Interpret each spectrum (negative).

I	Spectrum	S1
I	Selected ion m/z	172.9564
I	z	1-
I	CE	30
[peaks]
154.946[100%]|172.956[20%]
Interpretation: Tentative composition C7H3Cl2O-. Possibly formed in the source. Confidence 0.83. RT = 2.0 min

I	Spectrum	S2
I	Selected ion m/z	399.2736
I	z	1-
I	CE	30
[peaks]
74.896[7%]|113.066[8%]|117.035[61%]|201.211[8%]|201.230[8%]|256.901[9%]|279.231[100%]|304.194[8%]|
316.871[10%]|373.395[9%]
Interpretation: A weak lead: MG 18:2, C21H38O4, [M+HCOO]-. Confidence 0.66. RT = 2.1 min.
Assigned peaks: 117.035: C8H5O-; 279.231: C18H31O2- (C4H8O4 lost)

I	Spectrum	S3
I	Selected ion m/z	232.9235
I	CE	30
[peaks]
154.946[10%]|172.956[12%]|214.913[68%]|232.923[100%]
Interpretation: Reads as inorganic or metal-containing ion. Confidence 0.80. RT = 2.0 min

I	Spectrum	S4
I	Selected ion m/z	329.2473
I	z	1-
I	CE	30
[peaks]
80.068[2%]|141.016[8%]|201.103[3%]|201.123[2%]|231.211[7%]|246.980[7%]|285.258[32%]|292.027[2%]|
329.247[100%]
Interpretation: Ion C22H33O2-, likely [M-H]- of C22H34O2; structure open. Likely class: Fatty Acyls. Confidence 0.79. RT = 2.1 min.
Assigned peaks: 231.211: C17H27- (C5H6O2 lost); 285.258: C21H33- (CO2 lost); 329.247: precursor

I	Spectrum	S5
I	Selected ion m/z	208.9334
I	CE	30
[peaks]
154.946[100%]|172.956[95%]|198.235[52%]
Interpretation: Tentative composition C7H4Cl3O-. A better scan would help confirm this. Confidence 0.89. RT = 2.1 min.
Assigned peaks: 172.956: C7H3Cl2O- (HCl lost)

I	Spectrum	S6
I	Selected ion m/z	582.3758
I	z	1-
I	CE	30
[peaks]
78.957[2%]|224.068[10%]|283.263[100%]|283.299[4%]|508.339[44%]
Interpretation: Likely the lipid LPC 18:0 (C26H54NO7P, [M+CH3COO]-). Confidence 0.76. RT = 2.1 min.
Assigned peaks: 224.068: C7H15NO5P-; 283.263: C18H35O2-; 508.339: C25H51NO7P- (C3H6O2 lost)

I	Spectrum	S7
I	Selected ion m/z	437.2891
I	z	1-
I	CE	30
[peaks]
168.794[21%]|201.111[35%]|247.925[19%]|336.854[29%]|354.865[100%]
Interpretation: Tentative composition C25H41O6-. Much of the strong signal is not assigned to this ion. RT = 2.1 min

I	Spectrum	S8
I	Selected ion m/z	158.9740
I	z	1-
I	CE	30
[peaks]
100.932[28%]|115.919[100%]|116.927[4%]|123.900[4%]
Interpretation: Reads as inorganic or metal-containing ion. Confidence 0.80. RT = 2.0 min

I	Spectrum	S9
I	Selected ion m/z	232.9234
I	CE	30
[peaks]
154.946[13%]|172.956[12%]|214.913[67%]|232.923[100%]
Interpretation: Reads as inorganic or metal-containing ion. Confidence 0.80. RT = 2.1 min

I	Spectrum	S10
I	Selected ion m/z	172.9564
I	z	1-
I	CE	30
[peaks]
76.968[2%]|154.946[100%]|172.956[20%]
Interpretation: Tentative composition C7H3Cl2O-. Possibly formed in the source. Confidence 0.89. RT = 2.1 min

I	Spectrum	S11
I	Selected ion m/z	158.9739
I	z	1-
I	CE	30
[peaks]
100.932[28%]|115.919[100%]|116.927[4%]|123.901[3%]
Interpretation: Reads as inorganic or metal-containing ion. Confidence 0.80. RT = 2.1 min

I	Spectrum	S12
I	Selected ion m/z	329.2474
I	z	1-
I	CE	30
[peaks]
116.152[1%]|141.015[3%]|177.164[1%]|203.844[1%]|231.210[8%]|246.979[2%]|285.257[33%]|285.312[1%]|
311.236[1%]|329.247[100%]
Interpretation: Tentative composition C22H33O2-. Likely class: Fatty Acyls. Confidence 0.80. RT = 2.1 min.
Assigned peaks: 231.210: C17H27- (C5H6O2 lost); 285.257: C21H33- (CO2 lost); 329.247: precursor

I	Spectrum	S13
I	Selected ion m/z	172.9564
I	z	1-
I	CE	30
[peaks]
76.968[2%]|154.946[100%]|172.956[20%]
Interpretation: Tentative composition C7H3Cl2O-. Possibly formed in the source. Confidence 0.89. RT = 2.1 min

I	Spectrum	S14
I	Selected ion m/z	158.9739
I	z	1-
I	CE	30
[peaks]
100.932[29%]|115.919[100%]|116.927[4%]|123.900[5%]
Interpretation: Reads as inorganic or metal-containing ion. Confidence 0.80. RT = 2.1 min

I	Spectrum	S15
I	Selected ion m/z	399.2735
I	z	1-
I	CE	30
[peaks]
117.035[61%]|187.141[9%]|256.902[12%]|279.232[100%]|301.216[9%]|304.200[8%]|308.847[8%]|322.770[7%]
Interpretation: A weak lead: MG 18:2, C21H38O4, [M+HCOO]-. Confidence 0.65. RT = 2.1 min.
Assigned peaks: 117.035: C8H5O-; 279.232: C18H31O2- (C4H8O4 lost); 301.216: C20H29O2- (C2H10O4 lost)

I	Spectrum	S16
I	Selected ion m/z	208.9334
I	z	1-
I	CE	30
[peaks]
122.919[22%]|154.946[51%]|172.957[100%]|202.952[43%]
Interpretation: Reads as inorganic or metal-containing ion. Confidence 0.65. RT = 2.1 min

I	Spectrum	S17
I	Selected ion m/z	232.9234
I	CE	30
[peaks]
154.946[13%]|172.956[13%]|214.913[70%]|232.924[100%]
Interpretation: Reads as inorganic or metal-containing ion. Confidence 0.80. RT = 2.1 min

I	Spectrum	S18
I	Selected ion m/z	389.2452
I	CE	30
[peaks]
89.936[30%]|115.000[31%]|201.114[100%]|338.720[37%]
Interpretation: Tentative composition C23H29N6-. Confidence 0.51. RT = 2.1 min.
Assigned peaks: 201.114: C11H13N4- (C12H16N2 lost)

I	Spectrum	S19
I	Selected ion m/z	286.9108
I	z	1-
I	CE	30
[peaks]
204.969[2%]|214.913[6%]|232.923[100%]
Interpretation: Reads as metal adduct ion. Confidence 0.62. RT = 2.1 min

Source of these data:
MS platform: Thermo Q Exactive Plus Orbitrap
Preparation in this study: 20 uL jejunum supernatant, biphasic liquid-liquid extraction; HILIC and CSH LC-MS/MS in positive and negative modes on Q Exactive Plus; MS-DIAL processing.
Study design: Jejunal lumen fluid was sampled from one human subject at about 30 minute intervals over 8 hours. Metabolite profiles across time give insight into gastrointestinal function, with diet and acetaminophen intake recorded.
Run type: pooled QC
Method: CSH, negative mode
Run details: material: Jejunum
Study: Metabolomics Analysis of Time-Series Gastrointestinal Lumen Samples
